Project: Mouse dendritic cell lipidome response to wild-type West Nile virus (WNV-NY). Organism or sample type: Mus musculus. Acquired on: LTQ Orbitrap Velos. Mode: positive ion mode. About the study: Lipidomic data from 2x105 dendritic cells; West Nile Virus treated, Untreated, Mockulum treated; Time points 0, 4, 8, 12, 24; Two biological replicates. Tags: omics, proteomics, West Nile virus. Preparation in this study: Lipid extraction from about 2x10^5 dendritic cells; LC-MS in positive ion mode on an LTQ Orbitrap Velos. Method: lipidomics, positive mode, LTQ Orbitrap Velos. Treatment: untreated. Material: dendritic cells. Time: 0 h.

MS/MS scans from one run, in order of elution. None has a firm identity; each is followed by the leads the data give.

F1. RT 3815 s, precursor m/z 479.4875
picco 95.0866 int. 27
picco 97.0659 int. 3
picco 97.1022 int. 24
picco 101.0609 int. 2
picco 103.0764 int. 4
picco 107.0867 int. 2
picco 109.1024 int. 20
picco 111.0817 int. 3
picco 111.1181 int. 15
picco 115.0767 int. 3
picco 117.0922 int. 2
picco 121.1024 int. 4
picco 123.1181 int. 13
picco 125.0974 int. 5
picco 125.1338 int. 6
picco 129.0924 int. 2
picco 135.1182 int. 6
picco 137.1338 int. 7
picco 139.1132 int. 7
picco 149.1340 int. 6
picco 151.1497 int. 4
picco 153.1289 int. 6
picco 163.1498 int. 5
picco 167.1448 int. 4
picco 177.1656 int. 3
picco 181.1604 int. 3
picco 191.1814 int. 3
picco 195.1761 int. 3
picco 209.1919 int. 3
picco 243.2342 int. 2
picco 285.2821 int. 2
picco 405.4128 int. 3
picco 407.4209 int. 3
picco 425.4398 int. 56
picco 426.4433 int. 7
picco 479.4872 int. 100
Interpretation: Ion formula probably C32H63O2+.
Assigned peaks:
  95.0866 C7H11+
  97.0659 C6H9O+
  97.1022 C7H13+
  103.0764 C5H11O2+
  107.0867 C8H11+
  109.1024 C8H13+
  111.0817 C7H11O+
  111.1181 C8H15+
  115.0767 C6H11O2+
  117.0922 C6H13O2+
  121.1024 C9H13+
  123.1181 C9H15+
  125.0974 C8H13O+
  125.1338 C9H17+
  135.1182 C10H15+
  137.1338 C10H17+
  139.1132 C9H15O+
  149.1340 C11H17+
  151.1497 C11H19+
  153.1289 C10H17O+
  163.1498 C12H19+
  167.1448 C11H19O+
  177.1656 C13H21+
  181.1604 C12H21O+
  191.1814 C14H23+
  195.1761 C13H23O+
  209.1919 C14H25O+
  285.2821 C18H37O2+
  405.4128 C28H53O+ (loss of C4H10O)
  425.4398 C28H57O2+ (loss of C4H6)
  479.4872 C32H63O2+ (precursor)

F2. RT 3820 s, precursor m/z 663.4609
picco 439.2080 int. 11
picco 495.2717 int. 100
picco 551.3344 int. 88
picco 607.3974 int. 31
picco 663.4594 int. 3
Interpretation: [M+H]+ of C42H63O4P, probably Tris(2,4-di-tert-butylphenyl)phosphate, CC(C)(C)c1ccc(OP(=O)(Oc2ccc(C(C)(C)C)cc2C(C)(C)C)Oc2ccc(C(C)(C)C)cc2C(C)(C)C)c(C(C)(C)C)c1. Class: Organic phosphoric acids and derivatives.
Assigned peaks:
  439.2080 C26H32O4P+
  495.2717 C30H40O4P+
  551.3344 C34H48O4P+
  607.3974 C38H56O4P+ (loss of C4H8)
  663.4594 C42H64O4P+ (precursor)
Structure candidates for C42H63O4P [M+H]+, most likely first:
  Tris(2,4-di-tert-butylphenyl)phosphate, CC(C)(C)c1ccc(OP(=O)(Oc2ccc(C(C)(C)C)cc2C(C)(C)C)Oc2ccc(C(C)(C)C)cc2C(C)(C)C)c(C(C)(C)C)c1 0.80
  tris(3,5-ditert-butylphenyl) phosphate, CC(C)(C)c1cc(OP(=O)(Oc2cc(C(C)(C)C)cc(C(C)(C)C)c2)Oc2cc(C(C)(C)C)cc(C(C)(C)C)c2)cc(C(C)(C)C)c1 0.04
  other 0.16

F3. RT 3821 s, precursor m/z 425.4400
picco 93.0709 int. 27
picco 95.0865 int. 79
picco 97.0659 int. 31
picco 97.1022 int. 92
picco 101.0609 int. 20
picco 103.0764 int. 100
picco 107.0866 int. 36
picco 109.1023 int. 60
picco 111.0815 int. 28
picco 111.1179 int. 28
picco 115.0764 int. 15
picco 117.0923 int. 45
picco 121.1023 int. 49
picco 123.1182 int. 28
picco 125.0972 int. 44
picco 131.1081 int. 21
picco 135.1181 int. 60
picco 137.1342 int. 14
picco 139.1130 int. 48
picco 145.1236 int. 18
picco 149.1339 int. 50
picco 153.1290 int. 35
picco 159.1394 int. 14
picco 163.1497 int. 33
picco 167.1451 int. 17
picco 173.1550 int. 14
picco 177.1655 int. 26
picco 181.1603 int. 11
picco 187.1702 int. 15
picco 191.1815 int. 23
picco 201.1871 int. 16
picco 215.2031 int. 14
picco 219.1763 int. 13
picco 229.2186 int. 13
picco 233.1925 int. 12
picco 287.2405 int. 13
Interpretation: C28H57O2+; most likely C28H56O2 as [M+H]+. No structure assigned. This scan alone may not settle the call.
Assigned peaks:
  93.0709 C7H9+
  95.0865 C7H11+
  97.0659 C6H9O+
  97.1022 C7H13+
  101.0609 C5H9O2+
  103.0764 C5H11O2+
  107.0866 C8H11+
  109.1023 C8H13+
  111.0815 C7H11O+
  111.1179 C8H15+
  115.0764 C6H11O2+
  117.0923 C6H13O2+
  121.1023 C9H13+
  123.1182 C9H15+
  125.0972 C8H13O+
  131.1081 C7H15O2+
  135.1181 C10H15+
  137.1342 C10H17+
  139.1130 C9H15O+
  145.1236 C8H17O2+
  149.1339 C11H17+
  153.1290 C10H17O+
  159.1394 C9H19O2+
  163.1497 C12H19+
  167.1451 C11H19O+
  173.1550 C10H21O2+
  177.1655 C13H21+
  181.1603 C12H21O+
  187.1702 C11H23O2+
  191.1815 C14H23+
  201.1871 C12H25O2+
  215.2031 C13H27O2+
  229.2186 C14H29O2+
Structure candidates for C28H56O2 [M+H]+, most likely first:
  methyl heptacosanoate, CCCCCCCCCCCCCCCCCCCCCCCCCCC(=O)OC 0.22
  ethyl hexacosanoate, CCCCCCCCCCCCCCCCCCCCCCCCCC(=O)OCC 0.03
  octacosanoate, CCCCCCCCCCCCCCCCCCCCCCCCCCCC(=O)O 0.03
  other 0.72

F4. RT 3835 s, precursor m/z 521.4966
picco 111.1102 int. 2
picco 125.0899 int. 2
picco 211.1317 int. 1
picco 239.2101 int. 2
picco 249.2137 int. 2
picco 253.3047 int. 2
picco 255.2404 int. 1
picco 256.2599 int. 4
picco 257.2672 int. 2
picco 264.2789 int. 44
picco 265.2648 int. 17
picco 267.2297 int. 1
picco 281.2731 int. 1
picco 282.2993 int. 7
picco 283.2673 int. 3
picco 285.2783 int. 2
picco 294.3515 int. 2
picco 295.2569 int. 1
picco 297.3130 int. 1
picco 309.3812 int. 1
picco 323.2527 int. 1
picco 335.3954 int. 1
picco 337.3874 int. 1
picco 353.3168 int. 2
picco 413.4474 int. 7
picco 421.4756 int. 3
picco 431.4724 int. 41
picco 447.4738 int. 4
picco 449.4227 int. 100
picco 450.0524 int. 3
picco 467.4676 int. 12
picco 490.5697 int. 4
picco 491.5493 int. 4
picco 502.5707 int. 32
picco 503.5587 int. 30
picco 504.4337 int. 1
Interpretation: Ion formula probably C34H65O3+. This ion alone may not settle the call. Much of the strong signal is not assigned to this ion.

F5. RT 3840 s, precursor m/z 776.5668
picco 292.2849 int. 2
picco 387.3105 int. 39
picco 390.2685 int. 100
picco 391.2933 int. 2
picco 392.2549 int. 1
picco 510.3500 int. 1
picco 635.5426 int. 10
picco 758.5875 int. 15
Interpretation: C45H79NO7P+; most likely C45H78NO7P as [M+H]+. No structure assigned. Class: Glycerophospholipids. This scan alone may not settle the call.
Assigned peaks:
  390.2685 C23H36NO4+

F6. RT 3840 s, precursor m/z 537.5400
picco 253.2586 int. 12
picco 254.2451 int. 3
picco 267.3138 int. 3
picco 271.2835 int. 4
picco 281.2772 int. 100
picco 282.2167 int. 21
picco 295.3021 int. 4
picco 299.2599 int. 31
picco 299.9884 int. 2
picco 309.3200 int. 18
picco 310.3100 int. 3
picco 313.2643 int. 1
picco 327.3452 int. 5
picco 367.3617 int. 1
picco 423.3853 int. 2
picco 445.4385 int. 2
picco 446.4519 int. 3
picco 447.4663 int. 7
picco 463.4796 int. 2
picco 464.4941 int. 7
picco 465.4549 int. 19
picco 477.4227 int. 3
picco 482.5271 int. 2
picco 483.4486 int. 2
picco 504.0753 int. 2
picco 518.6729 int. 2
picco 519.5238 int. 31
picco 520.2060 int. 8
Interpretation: [M+H]+ of C34H68N2O2; a weak lead is N-[2-(hexadecanoylamino)ethyl]hexadecanamide, CCCCCCCCCCCCCCCC(=O)NCCNC(=O)CCCCCCCCCCCCCCC or something close to it. Class: Fatty Acyls. This scan alone may not settle the call.
Assigned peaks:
  309.3200 C21H41O+
Structure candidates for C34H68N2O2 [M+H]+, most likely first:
  N-[2-(hexadecanoylamino)ethyl]hexadecanamide, CCCCCCCCCCCCCCCC(=O)NCCNC(=O)CCCCCCCCCCCCCCC 0.52
  CCCCCCCCCCCCCCCCCC(=O)NCCNC(=O)CCCCCCCCCCCCC (in silico) 0.04
  other 0.44

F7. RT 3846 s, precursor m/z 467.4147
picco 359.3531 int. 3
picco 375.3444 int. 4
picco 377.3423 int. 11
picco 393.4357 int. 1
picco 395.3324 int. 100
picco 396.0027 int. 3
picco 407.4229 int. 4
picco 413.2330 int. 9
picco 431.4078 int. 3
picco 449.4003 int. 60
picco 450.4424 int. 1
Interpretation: Ion formula probably C29H55O4+. This scan alone may not settle the call. Much of the strong signal is not assigned to this ion.

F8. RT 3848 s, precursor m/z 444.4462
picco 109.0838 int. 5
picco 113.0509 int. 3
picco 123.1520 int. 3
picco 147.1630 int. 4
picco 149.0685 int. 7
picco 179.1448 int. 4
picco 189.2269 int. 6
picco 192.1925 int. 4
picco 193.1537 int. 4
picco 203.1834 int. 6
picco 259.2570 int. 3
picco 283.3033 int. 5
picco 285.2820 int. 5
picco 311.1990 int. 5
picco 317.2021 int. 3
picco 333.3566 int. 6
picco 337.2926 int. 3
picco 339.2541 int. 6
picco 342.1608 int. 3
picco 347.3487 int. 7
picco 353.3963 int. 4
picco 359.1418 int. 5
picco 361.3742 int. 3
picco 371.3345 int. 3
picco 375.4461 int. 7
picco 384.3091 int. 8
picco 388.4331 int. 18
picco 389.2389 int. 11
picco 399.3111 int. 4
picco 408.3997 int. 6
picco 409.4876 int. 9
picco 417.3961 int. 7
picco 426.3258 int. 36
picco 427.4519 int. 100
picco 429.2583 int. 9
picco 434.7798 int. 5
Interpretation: Ion formula probably C27H58NO3+. This scan alone may not settle the call. Much of the strong signal is not assigned to this ion.
